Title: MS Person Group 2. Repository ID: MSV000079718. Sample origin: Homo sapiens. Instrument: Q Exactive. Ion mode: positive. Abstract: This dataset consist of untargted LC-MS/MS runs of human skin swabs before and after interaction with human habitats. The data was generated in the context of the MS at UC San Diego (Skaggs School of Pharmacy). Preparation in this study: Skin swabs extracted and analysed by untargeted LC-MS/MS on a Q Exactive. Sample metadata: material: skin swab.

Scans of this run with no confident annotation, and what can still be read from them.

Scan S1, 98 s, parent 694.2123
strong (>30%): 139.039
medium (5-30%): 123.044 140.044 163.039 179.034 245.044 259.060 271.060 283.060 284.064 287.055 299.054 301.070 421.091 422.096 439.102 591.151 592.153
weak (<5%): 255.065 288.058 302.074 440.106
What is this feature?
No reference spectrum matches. No formula scored well. Low-mass fragments fit 139.039 C7H7O3+, 123.044 C7H7O2+.

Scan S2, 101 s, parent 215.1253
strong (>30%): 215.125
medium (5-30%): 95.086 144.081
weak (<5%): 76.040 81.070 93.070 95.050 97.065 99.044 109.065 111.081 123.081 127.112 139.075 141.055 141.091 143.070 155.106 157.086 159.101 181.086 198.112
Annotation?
Best ion formula, uncertain: C7H15N6O2+. This spectrum alone may not be enough to confirm it.

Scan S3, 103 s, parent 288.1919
strong (>30%): 113.071 [C5H9N2O+] 135.044 [C8H7O2+] 225.160 [C12H21N2O2+ (loss of CH5NO2)] 271.165 [C13H23N2O4+ (loss of NH3)]
medium (5-30%): 86.061 [C4H8NO+] 93.070 [C7H9+] 111.044 [C6H7O2+] 123.044 [C7H7O2+] 139.039 [C7H7O3+] 140.107 [C8H14NO+] 149.132 [C11H17+] 151.039 [C8H7O3+] 163.039 177.127 [C12H17O+] 182.154 [C11H20NO+] 226.163 227.176 [C12H23N2O2+ (loss of CH3NO2)] 253.154 [C13H21N2O3+ (loss of H2O + NH3)] 254.136 259.060 270.169 272.168 288.192 [precursor]
weak (<5%): 76.040 [C2H6NO2+] 115.087 [C5H11N2O+] 149.023 [C8H5O3+] 159.076 [C6H11N2O3+] 231.066 237.112
What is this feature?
C13H26N3O4+; most likely C13H25N3O4 as [M+H]+. No structure assigned.
Candidates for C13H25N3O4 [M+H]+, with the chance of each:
  Citrulline-C7:0, CCCCCCC(=O)NC(CCCNC(N)=O)C(=O)O (in silico): 0.10
  none of these: 0.90

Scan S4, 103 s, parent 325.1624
strong (>30%): 325.162 [precursor]
medium (5-30%): 280.165 307.151 [C15H24NaO5+ (loss of H2O)] 308.148
weak (<5%): 85.030 86.098 87.045 89.061 95.050 95.086 [C7H11+] 97.066 99.044 [C5H7O2+] 109.066 110.073 121.040 123.045 123.081 125.061 [C7H9O2+] 125.097 135.082 137.060 [C8H9O2+] 139.041 139.052 139.077 153.093 165.093 181.052 251.129 262.159 265.109 265.143 [C15H21O4+ (loss of H5NaO2)] 267.125 281.174 307.121 309.138 309.171
Annotation?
C15H26NaO6+; most likely C15H26O6 as [M+Na]+. No structure assigned. A better scan would help confirm this.

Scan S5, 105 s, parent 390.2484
strong (>30%): 102.092 [C5H12NO+] 149.023 [C8H5O3+] 390.248 [precursor]
medium (5-30%): 81.070 [C6H9+] 103.095 123.117 [C9H15+] 161.060 [C10H9O2+] 193.086 [C11H13O3+]
weak (<5%): 84.081 [C5H10N+] 128.107 [C7H14NO+] 146.117 [C7H16NO2+]
Best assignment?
C19H36NO7+; most likely C19H35NO7 as [M+H]+. No structure assigned.
Candidates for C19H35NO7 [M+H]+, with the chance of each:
  CC1(C)CC(OC(=O)CCC(=O)OCCOCCO)CC(C)(C)N1CCO (in silico): 0.13
  none of these: 0.87

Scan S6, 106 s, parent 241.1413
strong (>30%): 241.141 [precursor]
medium (5-30%): 76.040 79.055 [C6H7+] 81.070 [C6H9+] 85.065 [C5H9O+] 93.070 [C7H9+] 95.050 [C6H7O+] 95.086 [C7H11+] 97.065 [C6H9O+] 99.044 [C5H7O2+] 102.092 105.070 [C8H9+] 107.086 [C8H11+] 109.065 [C7H9O+] 111.081 [C7H11O+] 113.060 [C6H9O2+] 121.101 123.081 123.117 [C9H15+] 125.060 [C7H9O2+] 125.096 131.085 [C10H11+] 135.080 137.096 [C9H13O+] 139.075 [C8H11O2+] 139.113 143.107 [C8H15O2+ (loss of C3H7NaO2)] 149.096 [C10H13O+ (loss of CH9NaO3)] 153.093 165.091 167.107 [C10H15O2+ (loss of CH7NaO2)] 177.091 181.084 [C8H14NaO3+ (loss of C3H8O)] 195.102 207.138 223.136
Annotation?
Best ion formula, uncertain: C11H22NaO4+. A better scan would help confirm this.

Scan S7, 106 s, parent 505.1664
strong (>30%): 203.052 [C6H12NaO6+] 505.168 [precursor]
medium (5-30%): 123.044 [C7H7O2+] 137.060 [C8H9O2+] 139.039 [C7H7O3+] 185.081 [C9H13O4+] 204.056 291.086 [C15H15O6+] 325.104 [C17H18NaO5+]
weak (<5%): 181.052 469.372
What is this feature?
Tentatively Hovetrichoside A, COc1cc(C(CO)C(OC2OC(CO)C(O)C(O)C2O)c2ccc(O)c(OC)c2)ccc1O or a related isomer (C23H30O11, [M+Na]+). Class: Stilbenes.
Candidates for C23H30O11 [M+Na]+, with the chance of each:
  Hovetrichoside A, COc1cc(C(CO)C(OC2OC(CO)C(O)C(O)C2O)c2ccc(O)c(OC)c2)ccc1O: 0.61
  none of these: 0.39

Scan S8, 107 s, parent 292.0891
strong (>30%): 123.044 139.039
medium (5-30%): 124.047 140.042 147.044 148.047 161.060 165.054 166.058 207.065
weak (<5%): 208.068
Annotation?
Tentatively epicatechin, Oc1cc(O)c2c(c1)OC(c1ccc(O)c(O)c1)C(O)C2 (C15H14O6, [M+H]+). The selected precursor is its M+1 isotope peak.

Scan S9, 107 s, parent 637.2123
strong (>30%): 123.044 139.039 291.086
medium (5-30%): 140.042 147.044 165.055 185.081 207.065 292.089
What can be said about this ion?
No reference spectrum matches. No formula scored well. Low-mass fragments fit 139.039 C7H7O3+, 123.044 C7H7O2+.

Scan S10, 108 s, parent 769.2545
strong (>30%): 123.044 [C7H7O2+] 139.039 [C7H7O3+] 185.081 [C9H13O4+] 291.086 [C15H15O6+]
medium (5-30%): 140.042 147.044 [C9H7O2+] 153.055 [C8H9O3+] 165.055 [C9H9O3+] 186.084 207.065 [C11H11O4+] 292.089
Which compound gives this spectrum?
Best ion formula, uncertain: C35H45O19+.

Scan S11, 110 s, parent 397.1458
strong (>30%): 167.070 [C9H11O3+] 397.146 [precursor]
medium (5-30%): 104.107 184.073 234.086 [C11H15NaO4+•] 235.094 [C11H16NaO4+] 345.133
weak (<5%): 168.074 185.042 [C6H10NaO5+] 313.107
Which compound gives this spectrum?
Tentatively Dihydrosyringin, COc1cc(CCCO)cc(OC)c1OC1OC(CO)C(O)C(O)C1O or a related isomer (C17H26O9, [M+Na]+).
Candidates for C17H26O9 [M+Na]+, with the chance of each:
  Dihydrosyringin, COc1cc(CCCO)cc(OC)c1OC1OC(CO)C(O)C(O)C1O: 0.41
  none of these: 0.59

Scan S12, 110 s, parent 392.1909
strong (>30%): 163.075 [C10H11O2+] 167.070 [C9H11O3+] 195.101 [C11H15O3+] 213.112 [C11H17O4+]
medium (5-30%): 107.049 [C7H7O+] 135.080 149.023 [C8H5O3+] 168.073 214.115
weak (<5%): 164.079 196.105
What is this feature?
Tentatively Dihydrosyringin, COc1cc(CCCO)cc(OC)c1OC1OC(CO)C(O)C(O)C1O or a related isomer (C17H26O9, [M+NH4]+).
Candidates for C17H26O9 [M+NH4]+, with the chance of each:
  Dihydrosyringin, COc1cc(CCCO)cc(OC)c1OC1OC(CO)C(O)C(O)C1O: 0.62
  none of these: 0.38

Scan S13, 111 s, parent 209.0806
strong (>30%): 178.062 [C10H10O3+•] 194.057 [C10H10O4+•] 209.081 [precursor]
medium (5-30%): 95.050 [C6H7O+] 99.044 [C5H7O2+] 109.065 [C7H9O+] 117.091 135.080 151.075 [C9H11O2+ (loss of C2H2O2)] 166.062 [C9H10O3+•] 169.122 179.034 [C9H7O4+ (loss of C2H6)] 179.066 181.086 [C10H13O3+ (loss of CO)] 193.143 195.060
weak (<5%): 93.070 [C7H9+]
Annotation?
Best ion formula, uncertain: C11H13O4+.

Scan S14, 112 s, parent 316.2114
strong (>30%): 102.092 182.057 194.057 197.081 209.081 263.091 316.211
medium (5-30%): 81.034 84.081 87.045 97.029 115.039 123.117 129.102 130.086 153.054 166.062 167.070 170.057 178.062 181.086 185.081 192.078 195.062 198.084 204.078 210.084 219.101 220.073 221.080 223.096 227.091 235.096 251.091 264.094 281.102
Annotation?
The ion is C16H30NO5+. A better scan would help confirm this. Some main peaks are unassigned, so the spectrum may be mixed.

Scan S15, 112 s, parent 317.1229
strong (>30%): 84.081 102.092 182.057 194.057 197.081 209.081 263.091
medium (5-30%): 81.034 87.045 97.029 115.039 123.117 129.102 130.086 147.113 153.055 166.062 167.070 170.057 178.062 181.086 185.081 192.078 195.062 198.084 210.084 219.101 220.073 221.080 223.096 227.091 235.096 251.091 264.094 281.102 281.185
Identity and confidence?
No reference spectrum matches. No formula scored well. Losses from the precursor: 2 H2O to 281.102, 3 H2O to 263.091, C5H8O4 to 185.081. Low-mass fragments fit 153.055 C8H9O3+, 147.113 C6H15N2O2+, 130.086 C6H12NO2+, 129.102 C6H13N2O+, 123.117 C9H15+, 115.039 C5H7O3+, 102.092 C5H12NO+, 97.029 C5H5O2+, 87.045 C4H7O2+, 84.081 C5H10N+, 81.034 C5H5O+. Often a marker: 84.081 (lysine or pipecolate immonium); isomers are possible.
